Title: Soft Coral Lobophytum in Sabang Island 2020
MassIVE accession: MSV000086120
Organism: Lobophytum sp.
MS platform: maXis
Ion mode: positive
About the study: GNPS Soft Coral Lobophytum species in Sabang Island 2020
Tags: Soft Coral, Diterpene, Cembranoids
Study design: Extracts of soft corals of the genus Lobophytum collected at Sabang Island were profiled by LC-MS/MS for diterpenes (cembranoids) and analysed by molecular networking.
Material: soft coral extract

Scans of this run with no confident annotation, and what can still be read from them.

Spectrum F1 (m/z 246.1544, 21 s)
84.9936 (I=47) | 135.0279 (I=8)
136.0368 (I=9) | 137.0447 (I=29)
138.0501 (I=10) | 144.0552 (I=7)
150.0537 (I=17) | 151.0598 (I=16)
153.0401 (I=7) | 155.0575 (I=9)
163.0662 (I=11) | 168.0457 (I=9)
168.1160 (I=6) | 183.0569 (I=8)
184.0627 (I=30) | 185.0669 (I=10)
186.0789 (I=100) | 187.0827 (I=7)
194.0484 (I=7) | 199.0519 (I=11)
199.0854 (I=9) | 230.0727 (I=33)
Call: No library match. No confident formula.

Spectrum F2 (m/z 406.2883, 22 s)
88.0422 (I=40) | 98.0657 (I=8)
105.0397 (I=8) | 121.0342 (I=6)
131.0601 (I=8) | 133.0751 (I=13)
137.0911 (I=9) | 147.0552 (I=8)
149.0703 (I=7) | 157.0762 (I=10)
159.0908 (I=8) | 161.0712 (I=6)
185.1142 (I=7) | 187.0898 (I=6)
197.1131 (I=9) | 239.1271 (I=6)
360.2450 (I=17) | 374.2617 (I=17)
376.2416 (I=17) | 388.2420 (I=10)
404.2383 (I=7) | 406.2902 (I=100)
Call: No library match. No confident formula. Neutral losses: CH4O to 374.2617, C2H6O to 360.2450. Small ions: 157.0762 C10H9N2+, 131.0601 C8H7N2+.

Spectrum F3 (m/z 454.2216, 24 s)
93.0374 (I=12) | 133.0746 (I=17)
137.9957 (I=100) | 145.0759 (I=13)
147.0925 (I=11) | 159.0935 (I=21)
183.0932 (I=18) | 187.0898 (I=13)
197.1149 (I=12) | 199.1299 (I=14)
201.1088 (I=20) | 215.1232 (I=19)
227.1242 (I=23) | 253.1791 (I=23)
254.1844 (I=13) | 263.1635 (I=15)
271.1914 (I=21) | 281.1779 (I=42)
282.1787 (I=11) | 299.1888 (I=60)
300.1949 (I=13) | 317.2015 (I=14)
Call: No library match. No confident formula. Small ions: 145.0759 C9H9N2+.

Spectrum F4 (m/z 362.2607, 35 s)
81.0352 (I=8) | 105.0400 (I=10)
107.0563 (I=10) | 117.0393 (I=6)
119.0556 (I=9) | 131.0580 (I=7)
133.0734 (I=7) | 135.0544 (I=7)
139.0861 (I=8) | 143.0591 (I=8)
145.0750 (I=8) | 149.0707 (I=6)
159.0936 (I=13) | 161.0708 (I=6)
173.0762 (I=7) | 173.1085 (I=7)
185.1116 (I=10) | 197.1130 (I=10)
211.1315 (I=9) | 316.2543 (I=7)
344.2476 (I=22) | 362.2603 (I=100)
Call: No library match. No confident formula. Neutral losses: CH2O2 to 316.2543. Small ions: 139.0861 C7H11N2O+.

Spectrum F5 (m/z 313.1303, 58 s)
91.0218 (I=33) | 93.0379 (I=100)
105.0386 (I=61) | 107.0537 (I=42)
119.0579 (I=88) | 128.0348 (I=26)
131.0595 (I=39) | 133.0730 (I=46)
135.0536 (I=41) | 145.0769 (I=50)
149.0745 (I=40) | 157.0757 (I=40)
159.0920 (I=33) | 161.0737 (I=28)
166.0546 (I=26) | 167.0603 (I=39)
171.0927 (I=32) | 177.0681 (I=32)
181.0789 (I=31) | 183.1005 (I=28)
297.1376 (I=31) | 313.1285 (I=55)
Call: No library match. No confident formula. Small ions: 159.0920 C10H11N2+, 157.0757 C10H9N2+.

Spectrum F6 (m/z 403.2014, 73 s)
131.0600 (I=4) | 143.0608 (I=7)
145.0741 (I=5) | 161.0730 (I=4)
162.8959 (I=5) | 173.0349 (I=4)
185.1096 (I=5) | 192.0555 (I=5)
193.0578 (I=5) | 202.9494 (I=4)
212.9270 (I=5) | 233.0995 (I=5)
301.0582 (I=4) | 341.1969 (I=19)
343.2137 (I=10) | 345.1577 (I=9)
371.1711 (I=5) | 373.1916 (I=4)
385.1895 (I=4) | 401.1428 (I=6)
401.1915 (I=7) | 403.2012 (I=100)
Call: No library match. No confident formula. Neutral losses: H2O to 385.1895. Small ions: 143.0608 C9H7N2+, 131.0600 C8H7N2+.

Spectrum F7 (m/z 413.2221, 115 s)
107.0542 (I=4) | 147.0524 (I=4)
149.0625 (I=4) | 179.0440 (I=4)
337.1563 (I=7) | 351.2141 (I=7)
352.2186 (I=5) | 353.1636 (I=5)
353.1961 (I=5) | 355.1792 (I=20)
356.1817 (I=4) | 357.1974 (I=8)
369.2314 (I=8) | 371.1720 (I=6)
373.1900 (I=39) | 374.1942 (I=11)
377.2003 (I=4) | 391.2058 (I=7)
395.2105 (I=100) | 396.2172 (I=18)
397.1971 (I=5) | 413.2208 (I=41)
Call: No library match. Formula candidates: C19H33N4O4S+ (score 0.14, explains 55%). Neutral losses: H2O to 395.2105.

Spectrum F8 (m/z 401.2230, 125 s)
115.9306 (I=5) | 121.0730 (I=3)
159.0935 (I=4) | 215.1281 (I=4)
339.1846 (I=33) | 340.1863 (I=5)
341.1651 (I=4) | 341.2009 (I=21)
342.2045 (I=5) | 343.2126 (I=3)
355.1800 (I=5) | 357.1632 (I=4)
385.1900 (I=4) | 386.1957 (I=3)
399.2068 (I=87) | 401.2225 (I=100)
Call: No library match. Formula candidates: C26H29N2O2+ (score 0.48, explains 50%). Neutral losses: C2H4O2 to 341.2009.

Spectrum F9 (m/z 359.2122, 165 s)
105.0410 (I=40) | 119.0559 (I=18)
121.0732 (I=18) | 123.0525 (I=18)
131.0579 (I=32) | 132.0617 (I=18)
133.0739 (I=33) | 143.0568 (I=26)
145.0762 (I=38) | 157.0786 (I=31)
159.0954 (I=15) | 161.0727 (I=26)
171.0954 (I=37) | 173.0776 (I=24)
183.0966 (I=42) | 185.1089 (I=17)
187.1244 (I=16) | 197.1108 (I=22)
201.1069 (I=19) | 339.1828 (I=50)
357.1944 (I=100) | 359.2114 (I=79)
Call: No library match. No confident formula. Small ions: 145.0762 C9H9N2+.

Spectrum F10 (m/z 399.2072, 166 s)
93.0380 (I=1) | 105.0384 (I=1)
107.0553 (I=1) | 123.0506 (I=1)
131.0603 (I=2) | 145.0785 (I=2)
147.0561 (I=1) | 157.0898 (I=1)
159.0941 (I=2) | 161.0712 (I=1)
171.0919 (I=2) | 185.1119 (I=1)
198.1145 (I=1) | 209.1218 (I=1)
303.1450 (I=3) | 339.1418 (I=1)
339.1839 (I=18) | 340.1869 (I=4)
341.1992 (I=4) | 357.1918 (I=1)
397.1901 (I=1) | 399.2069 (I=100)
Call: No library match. No confident formula. Small ions: 171.0919 C11H11N2+, 131.0603 C8H7N2+.

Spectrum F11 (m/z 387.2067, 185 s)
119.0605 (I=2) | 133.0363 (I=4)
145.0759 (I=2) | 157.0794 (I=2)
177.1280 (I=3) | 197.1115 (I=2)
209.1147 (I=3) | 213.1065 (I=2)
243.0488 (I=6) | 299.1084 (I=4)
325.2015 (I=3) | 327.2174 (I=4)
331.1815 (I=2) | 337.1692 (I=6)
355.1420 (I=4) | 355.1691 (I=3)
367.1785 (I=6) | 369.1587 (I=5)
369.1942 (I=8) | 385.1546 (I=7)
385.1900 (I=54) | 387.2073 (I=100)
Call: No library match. Formula candidates: C25H27N2O2+ (score 0.52, explains 36%). If right, neutral C25H26N2O2, [M+H]+. If C25H27N2O2+: main product ions: 337.1692 C24H21N2+, 331.1815 C22H23N2O+, 177.1280 C12H17O+, 145.0759 C9H9N2+, 119.0605 C7H7N2+.

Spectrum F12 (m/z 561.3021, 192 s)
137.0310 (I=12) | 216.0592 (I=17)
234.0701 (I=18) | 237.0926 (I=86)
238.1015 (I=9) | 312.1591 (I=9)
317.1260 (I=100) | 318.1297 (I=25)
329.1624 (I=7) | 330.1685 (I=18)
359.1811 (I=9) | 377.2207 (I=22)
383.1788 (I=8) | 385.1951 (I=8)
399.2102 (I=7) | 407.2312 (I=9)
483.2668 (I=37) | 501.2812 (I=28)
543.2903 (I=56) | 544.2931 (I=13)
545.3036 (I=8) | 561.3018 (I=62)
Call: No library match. No confident formula. Neutral losses: H2O to 543.2903, C2H4O2 to 501.2812.

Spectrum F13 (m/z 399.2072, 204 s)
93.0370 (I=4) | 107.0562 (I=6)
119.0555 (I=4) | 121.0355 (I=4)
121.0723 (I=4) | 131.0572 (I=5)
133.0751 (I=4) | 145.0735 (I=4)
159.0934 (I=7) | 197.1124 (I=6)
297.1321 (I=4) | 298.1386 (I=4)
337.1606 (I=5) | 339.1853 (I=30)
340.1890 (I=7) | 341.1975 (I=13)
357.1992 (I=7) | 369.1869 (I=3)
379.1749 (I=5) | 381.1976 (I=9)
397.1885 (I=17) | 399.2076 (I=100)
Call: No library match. No confident formula. Neutral losses: C2H4O2 to 339.1853.

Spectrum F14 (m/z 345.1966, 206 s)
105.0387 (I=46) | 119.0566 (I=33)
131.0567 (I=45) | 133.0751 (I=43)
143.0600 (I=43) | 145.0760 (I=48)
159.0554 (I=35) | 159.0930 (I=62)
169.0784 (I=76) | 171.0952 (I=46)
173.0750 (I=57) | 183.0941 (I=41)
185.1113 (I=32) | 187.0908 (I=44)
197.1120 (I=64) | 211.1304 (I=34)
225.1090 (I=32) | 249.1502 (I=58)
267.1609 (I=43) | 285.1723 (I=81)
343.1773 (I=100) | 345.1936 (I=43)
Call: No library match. No confident formula. Small ions: 145.0760 C9H9N2+, 143.0600 C9H7N2+.

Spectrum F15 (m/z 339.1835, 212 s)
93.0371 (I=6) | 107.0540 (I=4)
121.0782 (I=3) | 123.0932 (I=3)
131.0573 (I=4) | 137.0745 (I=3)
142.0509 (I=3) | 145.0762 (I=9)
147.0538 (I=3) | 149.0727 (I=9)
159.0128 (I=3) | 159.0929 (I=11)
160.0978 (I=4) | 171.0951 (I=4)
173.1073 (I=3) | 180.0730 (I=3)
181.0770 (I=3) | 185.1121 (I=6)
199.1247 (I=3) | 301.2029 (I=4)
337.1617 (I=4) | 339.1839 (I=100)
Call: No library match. No confident formula. Small ions: 173.1073 C11H13N2+, 145.0762 C9H9N2+.

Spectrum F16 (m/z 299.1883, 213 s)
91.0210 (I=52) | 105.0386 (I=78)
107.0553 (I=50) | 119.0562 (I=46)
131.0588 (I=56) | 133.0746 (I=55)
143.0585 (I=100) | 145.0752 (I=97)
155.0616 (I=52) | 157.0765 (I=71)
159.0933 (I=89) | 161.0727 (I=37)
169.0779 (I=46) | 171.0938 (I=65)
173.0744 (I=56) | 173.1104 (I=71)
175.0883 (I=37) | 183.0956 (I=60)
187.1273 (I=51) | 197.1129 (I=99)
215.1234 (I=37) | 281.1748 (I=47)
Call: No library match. No confident formula. Small ions: 157.0765 C10H9N2+.

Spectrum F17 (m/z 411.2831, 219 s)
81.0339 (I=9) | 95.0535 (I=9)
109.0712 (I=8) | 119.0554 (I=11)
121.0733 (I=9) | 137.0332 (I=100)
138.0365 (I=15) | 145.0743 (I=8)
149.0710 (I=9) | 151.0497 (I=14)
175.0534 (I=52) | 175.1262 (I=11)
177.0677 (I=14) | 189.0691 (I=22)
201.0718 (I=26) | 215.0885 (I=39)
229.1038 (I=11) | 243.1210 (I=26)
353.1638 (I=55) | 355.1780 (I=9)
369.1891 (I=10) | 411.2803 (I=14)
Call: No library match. No confident formula. Small ions: 151.0497 C7H7N2O2+, 81.0339 C5H5O+.

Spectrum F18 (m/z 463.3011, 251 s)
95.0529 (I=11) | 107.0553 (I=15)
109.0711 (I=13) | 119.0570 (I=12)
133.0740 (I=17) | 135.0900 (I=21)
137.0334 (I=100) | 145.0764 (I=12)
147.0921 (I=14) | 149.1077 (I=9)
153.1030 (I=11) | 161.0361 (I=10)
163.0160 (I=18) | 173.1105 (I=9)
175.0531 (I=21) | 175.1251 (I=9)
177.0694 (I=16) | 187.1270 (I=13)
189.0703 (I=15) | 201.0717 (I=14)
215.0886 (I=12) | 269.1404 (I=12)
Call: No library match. No confident formula. Small ions: 149.1077 C9H13N2+, 147.0921 C9H11N2+, 145.0764 C9H9N2+.

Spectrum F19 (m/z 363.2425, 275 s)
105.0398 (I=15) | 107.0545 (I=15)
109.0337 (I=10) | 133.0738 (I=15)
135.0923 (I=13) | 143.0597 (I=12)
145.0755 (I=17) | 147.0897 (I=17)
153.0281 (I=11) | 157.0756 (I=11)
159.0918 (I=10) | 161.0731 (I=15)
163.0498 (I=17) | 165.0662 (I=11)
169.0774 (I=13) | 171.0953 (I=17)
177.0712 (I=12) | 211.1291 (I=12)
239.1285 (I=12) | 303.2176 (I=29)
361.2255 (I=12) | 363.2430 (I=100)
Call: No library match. No confident formula. Small ions: 163.0498 C8H7N2O2+, 159.0918 C10H11N2+, 157.0756 C10H9N2+, 145.0755 C9H9N2+.

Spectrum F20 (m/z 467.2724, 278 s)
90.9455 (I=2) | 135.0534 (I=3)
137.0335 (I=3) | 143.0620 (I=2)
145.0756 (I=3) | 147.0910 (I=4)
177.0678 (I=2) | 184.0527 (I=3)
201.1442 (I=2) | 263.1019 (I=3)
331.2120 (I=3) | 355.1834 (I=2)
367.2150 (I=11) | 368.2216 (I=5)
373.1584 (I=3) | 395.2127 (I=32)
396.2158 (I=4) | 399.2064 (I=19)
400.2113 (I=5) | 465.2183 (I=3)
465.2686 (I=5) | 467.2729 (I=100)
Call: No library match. No confident formula. Small ions: 145.0756 C9H9N2+.

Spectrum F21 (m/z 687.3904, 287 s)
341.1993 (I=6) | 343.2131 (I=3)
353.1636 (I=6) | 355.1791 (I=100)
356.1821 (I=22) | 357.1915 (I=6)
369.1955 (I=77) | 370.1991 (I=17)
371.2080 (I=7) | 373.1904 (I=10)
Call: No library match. Formula candidates: C34H59N2O10S+ (score 0.16, explains 100%).

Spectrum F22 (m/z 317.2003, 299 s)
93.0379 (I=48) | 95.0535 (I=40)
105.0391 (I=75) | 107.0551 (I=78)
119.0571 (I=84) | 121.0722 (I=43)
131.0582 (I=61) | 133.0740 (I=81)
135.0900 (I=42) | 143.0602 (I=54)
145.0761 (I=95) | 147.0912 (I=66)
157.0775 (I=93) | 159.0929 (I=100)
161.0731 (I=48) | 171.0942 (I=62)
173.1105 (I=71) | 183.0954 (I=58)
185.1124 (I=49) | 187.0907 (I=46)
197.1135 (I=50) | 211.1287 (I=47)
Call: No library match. No confident formula. Small ions: 147.0912 C9H11N2+, 145.0761 C9H9N2+, 143.0602 C9H7N2+.
